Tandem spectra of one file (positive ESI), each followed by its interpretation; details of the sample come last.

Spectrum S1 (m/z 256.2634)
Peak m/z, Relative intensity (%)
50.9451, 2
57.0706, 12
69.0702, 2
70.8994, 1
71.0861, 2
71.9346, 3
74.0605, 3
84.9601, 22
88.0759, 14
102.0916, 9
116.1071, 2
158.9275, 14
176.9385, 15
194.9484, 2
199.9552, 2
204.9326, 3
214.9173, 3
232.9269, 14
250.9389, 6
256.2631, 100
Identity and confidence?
Composition C16H34NO+; not identified further. Observed at 7.7 min.

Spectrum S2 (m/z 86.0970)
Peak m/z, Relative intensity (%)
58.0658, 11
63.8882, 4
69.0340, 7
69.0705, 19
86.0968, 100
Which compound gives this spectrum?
C5H12N+; most likely C5H11N as [M+H]+. No structure assigned. Observed at 7.9 min.
Possible structures for C5H11N [M+H]+ (probability): Piperidine, C1CCNCC1 0.40; 3-methylbutan-1-imine, CC(C)CC=N 0.10; 2-methylbutan-1-imine, CCC(C)C=N 0.04; none of these 0.46
Assigned peaks: 58.0658 C3H8N+ (C2H4 lost); 69.0705 C5H9+ (NH3 lost); 86.0968 C5H12N+ precursor

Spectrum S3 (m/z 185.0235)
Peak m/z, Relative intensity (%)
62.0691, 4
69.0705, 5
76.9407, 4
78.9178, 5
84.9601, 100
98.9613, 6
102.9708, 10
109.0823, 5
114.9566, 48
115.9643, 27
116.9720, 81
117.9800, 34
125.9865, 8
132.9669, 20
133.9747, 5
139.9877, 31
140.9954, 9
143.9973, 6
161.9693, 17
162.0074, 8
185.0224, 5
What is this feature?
Likely inorganic or metal-containing ion. Observed at 7.9 min.

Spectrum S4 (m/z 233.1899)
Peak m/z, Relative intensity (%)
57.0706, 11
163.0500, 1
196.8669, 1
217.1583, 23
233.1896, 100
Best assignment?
C16H25O+; most likely C16H24O as [M+H]+. No structure assigned. Observed at 7.7 min.
Assigned peaks: 57.0706 C4H9+; 217.1583 C15H21O+ (CH4 lost); 233.1896 C16H25O+ precursor

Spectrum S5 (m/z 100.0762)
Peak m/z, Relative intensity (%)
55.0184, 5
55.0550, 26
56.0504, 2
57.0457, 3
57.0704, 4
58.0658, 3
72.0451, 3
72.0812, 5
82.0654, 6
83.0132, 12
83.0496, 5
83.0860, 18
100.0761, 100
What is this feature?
C5H10NO+; most likely C5H9NO as [M+H]+. No structure assigned. Observed at 7.9 min.
Assigned peaks: 55.0184 C3H3O+ (C2H7N lost); 55.0550 C4H7+ (CH3NO lost); 56.0504 C3H6N+ (C2H4O lost); 57.0704 C4H9+ (HNCO lost); 58.0658 C3H8N+ (C2H2O lost); 72.0451 C3H6NO+ (C2H4 lost); 72.0812 C4H10N+ (CO lost); 82.0654 C5H8N+ (H2O lost); 83.0496 C5H7O+ (NH3 lost); 100.0761 C5H10NO+ precursor

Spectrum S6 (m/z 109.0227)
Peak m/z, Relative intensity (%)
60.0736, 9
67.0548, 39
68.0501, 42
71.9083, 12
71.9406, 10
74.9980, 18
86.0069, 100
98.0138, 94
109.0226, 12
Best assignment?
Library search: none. Formula: undetermined. Observed at 7.9 min.

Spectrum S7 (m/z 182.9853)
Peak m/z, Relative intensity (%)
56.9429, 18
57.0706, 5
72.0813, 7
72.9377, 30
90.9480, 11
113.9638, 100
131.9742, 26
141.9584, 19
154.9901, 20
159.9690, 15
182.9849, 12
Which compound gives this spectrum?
Likely inorganic or metal-containing ion. Observed at 7.9 min.

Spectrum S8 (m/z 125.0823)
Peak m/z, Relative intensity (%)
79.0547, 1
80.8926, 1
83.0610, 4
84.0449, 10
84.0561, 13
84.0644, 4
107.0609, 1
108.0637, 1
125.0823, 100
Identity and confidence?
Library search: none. Formula: undetermined. Small ions: 84.0449 C4H6NO+, 83.0610 C4H7N2+. Commonly read as 84.0449 (glutamate or glutamine fragment), though other structures fit. Observed at 8.0 min.

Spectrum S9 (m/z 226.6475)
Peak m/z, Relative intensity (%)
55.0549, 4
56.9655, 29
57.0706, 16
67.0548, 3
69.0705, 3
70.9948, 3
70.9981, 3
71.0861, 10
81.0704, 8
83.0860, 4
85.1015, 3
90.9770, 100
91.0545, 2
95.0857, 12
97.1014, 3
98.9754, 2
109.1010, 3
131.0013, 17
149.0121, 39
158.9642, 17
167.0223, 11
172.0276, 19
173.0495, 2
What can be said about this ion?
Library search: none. Formula: undetermined. Observed at 7.8 min.

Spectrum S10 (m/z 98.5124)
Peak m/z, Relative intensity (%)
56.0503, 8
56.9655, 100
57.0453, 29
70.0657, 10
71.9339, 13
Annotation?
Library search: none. Formula: undetermined. Observed at 7.9 min.

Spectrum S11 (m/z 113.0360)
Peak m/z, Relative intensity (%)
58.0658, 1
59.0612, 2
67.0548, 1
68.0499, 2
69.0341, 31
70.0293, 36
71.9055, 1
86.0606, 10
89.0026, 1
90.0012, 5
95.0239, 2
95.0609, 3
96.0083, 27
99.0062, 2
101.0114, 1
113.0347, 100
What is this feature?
[M+H]+ of C4H4N2O2; best candidate, uncertain: Uracil, O=c1cc[nH]c(=O)[nH]1. Observed at 7.8 min.
Possible structures for C4H4N2O2 [M+H]+ (probability): Uracil, O=c1cc[nH]c(=O)[nH]1 0.52; none of these 0.48
Assigned peaks: 70.0293 C3H4NO+ (HNCO lost); 95.0239 C4H3N2O+ (H2O lost); 96.0083 C4H2NO2+ (NH3 lost); 113.0347 C4H5N2O2+ precursor

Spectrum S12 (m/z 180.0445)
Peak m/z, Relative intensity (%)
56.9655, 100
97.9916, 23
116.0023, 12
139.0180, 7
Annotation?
Likely calcium adduct ion: CaC6H10N3O+. Observed at 7.9 min.

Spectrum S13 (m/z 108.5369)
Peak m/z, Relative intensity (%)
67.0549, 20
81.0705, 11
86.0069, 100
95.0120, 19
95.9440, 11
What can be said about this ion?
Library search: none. Formula: undetermined. Observed at 7.7 min.

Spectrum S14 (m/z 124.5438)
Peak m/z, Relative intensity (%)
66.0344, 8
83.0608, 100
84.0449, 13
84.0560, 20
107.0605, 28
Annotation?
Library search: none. Formula: undetermined. Observed at 7.8 min.

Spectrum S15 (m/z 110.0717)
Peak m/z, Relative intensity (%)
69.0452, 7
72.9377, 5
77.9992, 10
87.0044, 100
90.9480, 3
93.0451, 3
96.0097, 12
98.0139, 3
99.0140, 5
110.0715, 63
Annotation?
C5H8N3+; most likely C5H7N3 as [M+H]+. No structure assigned. Some main peaks are unassigned, so the spectrum may be mixed. Observed at 7.8 min.

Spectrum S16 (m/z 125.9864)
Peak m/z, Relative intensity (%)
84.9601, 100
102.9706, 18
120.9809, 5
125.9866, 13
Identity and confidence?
Likely calcium adduct ion: CaC3H4NO2+. Observed at 8.0 min.

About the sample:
Acquired on: Q Exactive Plus
State: CA
Method: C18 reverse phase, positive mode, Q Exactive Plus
Setting: city: Ladera Ranch
Material: backyard soil
Extract: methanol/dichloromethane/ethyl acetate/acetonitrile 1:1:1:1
Data set: Universtiy of Oklahoma USA soils 2019
